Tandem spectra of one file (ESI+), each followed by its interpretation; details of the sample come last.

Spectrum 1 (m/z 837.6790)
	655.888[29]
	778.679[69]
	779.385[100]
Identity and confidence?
The ion is C47H95N2NaO6P+. This scan alone may not settle the call. Some main peaks are unassigned, so the spectrum may be mixed. RT = 1452 s

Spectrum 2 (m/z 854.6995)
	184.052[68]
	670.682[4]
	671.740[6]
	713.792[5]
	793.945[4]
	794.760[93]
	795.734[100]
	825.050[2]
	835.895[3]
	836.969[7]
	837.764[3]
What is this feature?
Tentative composition C50H97NO7P+. This scan alone may not settle the call. RT = 1466 s

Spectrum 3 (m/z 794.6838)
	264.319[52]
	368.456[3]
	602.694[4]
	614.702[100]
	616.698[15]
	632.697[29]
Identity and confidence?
The ion is C48H92NO7+. This scan alone may not settle the call. Some main peaks are unassigned, so the spectrum may be mixed. RT = 1468 s

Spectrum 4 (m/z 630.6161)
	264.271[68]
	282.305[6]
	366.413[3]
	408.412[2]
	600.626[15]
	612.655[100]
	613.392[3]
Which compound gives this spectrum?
The ion is C42H80NO2+. This scan alone may not settle the call. Some main peaks are unassigned, so the spectrum may be mixed. RT = 1469 s

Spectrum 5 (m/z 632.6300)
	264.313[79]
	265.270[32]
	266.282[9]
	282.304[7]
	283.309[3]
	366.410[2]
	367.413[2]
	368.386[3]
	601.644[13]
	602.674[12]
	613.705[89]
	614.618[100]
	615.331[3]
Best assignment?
The ion is C42H82NO2+. This scan alone may not settle the call. Some main peaks are unassigned, so the spectrum may be mixed. RT = 1471 s

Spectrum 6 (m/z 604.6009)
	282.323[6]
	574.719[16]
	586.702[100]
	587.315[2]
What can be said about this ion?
The ion is C40H78NO2+. This scan alone may not settle the call. Some main peaks are unassigned, so the spectrum may be mixed. RT = 1473 s

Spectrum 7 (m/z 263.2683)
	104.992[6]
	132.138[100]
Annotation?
Tentative composition C14H35N2O2+. RT = 1476 s.
Peak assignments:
132.138 = C7H18NO+

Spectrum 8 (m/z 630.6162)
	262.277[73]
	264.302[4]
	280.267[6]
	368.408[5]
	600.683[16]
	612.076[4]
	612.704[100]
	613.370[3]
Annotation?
The ion is C42H80NO2+. This scan alone may not settle the call. Some main peaks are unassigned, so the spectrum may be mixed. RT = 1480 s

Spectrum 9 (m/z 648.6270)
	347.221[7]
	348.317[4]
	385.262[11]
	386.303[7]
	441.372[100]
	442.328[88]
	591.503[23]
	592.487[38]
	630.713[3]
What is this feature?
Tentative composition C42H82NO3+. This scan alone may not settle the call. RT = 1481 s

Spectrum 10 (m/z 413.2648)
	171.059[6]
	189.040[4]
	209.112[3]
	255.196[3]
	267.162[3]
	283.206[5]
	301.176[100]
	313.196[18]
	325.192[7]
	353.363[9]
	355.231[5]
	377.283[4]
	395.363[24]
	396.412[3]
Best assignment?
Tentative composition C24H38NaO4+. Likely class: Phenol esters. RT = 1489 s.
Peak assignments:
301.176 = C17H26NaO3+

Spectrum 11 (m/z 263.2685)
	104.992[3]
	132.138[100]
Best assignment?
Tentative composition C14H35N2O2+. RT = 1499 s.
Peak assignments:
132.138 = C7H18NO+

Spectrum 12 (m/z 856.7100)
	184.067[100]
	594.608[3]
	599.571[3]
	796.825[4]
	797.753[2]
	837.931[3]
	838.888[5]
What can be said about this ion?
Tentative composition C50H99NO7P+. This scan alone may not settle the call. Some main peaks are unassigned, so the spectrum may be mixed. RT = 1502 s

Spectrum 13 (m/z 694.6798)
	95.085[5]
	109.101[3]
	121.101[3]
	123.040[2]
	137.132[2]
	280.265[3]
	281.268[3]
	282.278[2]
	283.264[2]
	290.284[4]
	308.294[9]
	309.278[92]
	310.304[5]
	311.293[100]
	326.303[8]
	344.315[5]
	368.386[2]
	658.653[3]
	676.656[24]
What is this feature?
Candidate ion formulas, none certain: C43H88N3O3+, score 0.50. The first would be C43H87N3O3 as [M+H]+. If C43H88N3O3+: peaks explained: 344.315 C20H42NO3+, 311.293 C20H39O2+, 309.278 C20H37O2+, 308.294 C20H38NO+, 95.085 C7H11+. RT = 1503 s

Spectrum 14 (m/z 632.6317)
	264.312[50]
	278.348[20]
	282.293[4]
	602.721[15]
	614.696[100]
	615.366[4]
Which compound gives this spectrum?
Reads as inorganic or metal-containing ion. RT = 1514 s

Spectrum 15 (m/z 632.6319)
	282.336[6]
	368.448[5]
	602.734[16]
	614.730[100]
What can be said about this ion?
Tentative composition C42H82NO2+. This scan alone may not settle the call. Some main peaks are unassigned, so the spectrum may be mixed. RT = 1521 s

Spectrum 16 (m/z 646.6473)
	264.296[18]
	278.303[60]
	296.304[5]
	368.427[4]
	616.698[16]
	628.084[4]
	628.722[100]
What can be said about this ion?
The ion is C43H84NO2+. This scan alone may not settle the call. Some main peaks are unassigned, so the spectrum may be mixed. RT = 1534 s

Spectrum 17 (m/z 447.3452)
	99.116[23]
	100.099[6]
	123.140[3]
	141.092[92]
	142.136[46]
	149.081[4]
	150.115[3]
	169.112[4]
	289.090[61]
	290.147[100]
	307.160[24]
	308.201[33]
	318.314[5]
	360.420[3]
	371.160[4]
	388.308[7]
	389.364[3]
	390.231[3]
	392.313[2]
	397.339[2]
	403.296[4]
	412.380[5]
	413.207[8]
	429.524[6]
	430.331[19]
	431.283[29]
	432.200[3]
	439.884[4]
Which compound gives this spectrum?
Tentative composition C28H47O4+. RT = 1541 s

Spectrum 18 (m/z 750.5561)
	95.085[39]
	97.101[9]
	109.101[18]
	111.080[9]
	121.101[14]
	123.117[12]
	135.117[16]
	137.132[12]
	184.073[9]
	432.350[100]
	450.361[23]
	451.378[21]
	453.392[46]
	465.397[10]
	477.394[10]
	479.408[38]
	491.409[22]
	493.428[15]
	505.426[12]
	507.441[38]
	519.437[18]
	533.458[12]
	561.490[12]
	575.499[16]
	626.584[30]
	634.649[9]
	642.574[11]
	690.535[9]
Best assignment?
By mass alone: 137.132 C10H17+, 135.117 C10H15+, 123.117 C9H15+, 121.101 C9H13+, 111.080 C7H11O+, 109.101 C8H13+, 97.101 C7H13+, 95.085 C7H11+. RT = 1543 s

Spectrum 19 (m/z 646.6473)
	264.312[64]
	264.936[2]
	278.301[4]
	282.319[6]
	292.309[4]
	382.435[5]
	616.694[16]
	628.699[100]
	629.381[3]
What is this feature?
Tentative composition C43H84NO2+. This scan alone may not settle the call. Some main peaks are unassigned, so the spectrum may be mixed. RT = 1546 s

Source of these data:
Species: Homo sapiens
Instrument: LTQ Velos ETD
Preparation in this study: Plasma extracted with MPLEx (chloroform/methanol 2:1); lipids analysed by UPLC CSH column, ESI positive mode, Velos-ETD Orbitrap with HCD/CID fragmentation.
Method: LC-MS/MS lipidomics, positive mode
Material: blood plasma
Study: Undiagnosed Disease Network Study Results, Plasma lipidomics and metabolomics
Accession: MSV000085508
